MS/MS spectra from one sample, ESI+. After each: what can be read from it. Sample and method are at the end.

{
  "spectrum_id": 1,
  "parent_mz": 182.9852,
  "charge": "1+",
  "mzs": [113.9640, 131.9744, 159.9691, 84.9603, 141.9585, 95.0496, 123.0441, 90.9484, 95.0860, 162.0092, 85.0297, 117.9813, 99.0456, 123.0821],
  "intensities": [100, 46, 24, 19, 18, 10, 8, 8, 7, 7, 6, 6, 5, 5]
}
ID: Reads as inorganic or metal-containing ion. RT 261 s.

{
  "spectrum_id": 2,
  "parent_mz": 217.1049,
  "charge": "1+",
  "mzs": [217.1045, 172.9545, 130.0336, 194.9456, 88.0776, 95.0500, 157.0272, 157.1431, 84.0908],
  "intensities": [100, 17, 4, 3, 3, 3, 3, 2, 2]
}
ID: Reads as inorganic or metal-containing ion. A better scan would help confirm this. RT 262 s.

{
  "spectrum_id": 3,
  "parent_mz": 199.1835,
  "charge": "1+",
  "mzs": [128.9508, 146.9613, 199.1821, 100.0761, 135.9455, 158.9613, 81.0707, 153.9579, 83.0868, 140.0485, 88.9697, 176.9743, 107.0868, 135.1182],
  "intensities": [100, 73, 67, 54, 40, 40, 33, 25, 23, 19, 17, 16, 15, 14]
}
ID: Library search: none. No formula scored well. RT 263 s.

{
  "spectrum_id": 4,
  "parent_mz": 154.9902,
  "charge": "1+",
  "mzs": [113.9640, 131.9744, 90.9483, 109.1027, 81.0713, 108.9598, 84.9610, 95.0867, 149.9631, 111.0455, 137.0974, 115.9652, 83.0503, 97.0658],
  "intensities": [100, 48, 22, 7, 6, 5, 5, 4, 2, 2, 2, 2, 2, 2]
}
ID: Reads as iron adduct ion (FeC4H7N2O+). RT 263 s.

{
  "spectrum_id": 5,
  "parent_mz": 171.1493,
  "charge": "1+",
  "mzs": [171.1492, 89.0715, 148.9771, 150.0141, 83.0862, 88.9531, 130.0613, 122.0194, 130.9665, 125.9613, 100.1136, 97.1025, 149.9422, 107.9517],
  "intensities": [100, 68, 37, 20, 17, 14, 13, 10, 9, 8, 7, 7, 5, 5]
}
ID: Likely formula C9H18N2O ([M+H]+, ion C9H19N2O+). RT 264 s.

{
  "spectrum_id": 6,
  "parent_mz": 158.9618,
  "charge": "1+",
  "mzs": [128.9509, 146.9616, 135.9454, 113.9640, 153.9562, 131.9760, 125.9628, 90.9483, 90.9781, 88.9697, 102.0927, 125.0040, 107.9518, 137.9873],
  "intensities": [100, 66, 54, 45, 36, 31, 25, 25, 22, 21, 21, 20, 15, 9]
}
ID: Reads as inorganic or metal-containing ion. RT 265 s.

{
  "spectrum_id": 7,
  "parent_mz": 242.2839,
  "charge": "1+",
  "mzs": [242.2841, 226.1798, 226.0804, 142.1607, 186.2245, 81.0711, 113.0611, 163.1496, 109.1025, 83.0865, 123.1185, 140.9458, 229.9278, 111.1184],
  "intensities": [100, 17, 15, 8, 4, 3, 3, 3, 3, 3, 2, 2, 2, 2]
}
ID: Tentative composition C16H36N+. RT 266 s.

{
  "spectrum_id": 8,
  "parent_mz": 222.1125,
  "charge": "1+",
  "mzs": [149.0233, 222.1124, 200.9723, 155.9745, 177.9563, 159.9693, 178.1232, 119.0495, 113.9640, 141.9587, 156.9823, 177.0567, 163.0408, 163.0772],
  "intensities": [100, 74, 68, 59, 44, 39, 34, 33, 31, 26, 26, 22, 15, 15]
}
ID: Composition C12H16NO3+; not identified further. A better scan would help confirm this. Much of the strong signal is not assigned to this ion. RT 267 s.

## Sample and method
Mass spectrometer: Q Exactive
Study design: The design compares surface locations and body sites by untargeted metabolomics.
Sample metadata: run type: blank
Project: MS Human habitat Group 3
Accession: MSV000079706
